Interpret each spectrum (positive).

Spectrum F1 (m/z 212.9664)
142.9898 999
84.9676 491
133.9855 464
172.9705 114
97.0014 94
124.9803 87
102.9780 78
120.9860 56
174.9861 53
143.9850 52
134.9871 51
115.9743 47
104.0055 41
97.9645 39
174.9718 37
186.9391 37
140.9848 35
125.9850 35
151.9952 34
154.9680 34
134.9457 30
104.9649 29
Reads as inorganic or metal-containing ion. Eluted at 2.0 min.

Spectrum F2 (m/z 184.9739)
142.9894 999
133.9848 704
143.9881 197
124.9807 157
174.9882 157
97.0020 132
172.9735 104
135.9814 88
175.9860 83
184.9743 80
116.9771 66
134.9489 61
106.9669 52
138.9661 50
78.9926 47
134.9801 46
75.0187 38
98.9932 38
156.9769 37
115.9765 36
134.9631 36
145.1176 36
Reads as inorganic or metal-containing ion. Eluted at 2.0 min.

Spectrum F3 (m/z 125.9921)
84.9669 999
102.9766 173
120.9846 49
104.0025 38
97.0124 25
Reads as inorganic or metal-containing ion. Eluted at 2.1 min.

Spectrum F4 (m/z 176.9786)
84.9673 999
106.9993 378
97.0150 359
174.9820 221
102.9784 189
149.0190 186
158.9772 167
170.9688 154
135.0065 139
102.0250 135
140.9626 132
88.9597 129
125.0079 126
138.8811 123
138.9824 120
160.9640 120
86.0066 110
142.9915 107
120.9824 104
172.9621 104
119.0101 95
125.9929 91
Mass differences fit H2S to 142.9915, C2H2O3 to 102.9784. No confident formula. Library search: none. Eluted at 1.9 min.

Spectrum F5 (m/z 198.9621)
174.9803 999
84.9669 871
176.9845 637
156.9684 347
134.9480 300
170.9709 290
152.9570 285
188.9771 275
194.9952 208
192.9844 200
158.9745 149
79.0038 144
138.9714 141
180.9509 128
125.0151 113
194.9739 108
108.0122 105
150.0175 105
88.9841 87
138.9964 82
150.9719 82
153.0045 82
Reads as inorganic or metal-containing ion. A better scan would help confirm this. Eluted at 1.8 min.

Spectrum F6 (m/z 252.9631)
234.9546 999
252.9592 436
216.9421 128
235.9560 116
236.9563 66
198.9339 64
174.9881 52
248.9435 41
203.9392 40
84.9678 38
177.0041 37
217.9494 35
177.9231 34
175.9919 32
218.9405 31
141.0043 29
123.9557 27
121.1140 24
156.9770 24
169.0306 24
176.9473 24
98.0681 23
Reads as inorganic or metal-containing ion. Eluted at 1.9 min.

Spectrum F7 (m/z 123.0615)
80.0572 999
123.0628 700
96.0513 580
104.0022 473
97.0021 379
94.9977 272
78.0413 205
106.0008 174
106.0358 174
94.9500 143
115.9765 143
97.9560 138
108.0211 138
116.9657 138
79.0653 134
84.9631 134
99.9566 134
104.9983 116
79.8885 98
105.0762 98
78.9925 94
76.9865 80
Mass differences fit NH3 to 106.0358, HCN to 96.0513, HNCO to 80.0572, CH3NO to 78.0413. No confident formula. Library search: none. Eluted at 2.0 min.

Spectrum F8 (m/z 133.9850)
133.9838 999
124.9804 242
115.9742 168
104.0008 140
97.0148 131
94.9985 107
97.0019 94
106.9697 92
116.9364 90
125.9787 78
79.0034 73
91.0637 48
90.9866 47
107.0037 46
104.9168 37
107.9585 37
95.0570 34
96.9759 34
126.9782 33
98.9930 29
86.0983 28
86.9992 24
Reads as inorganic or metal-containing ion. A better scan would help confirm this. Eluted at 1.8 min.

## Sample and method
Sample origin: Mus musculus
Acquired on: impact
Study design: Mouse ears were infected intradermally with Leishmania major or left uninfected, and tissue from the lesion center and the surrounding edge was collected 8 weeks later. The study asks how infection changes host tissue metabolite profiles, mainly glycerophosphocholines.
Material: ear tissue, lesion-adjacent edge or matched edge
Treatment: Leishmania major infection
Extract: organic (dichloromethane:methanol 3:1)
Time: 8 weeks post-infection
Title: Leishmania major ear infection Apr 2017
Tags: cutaneous leishmaniasis, ear
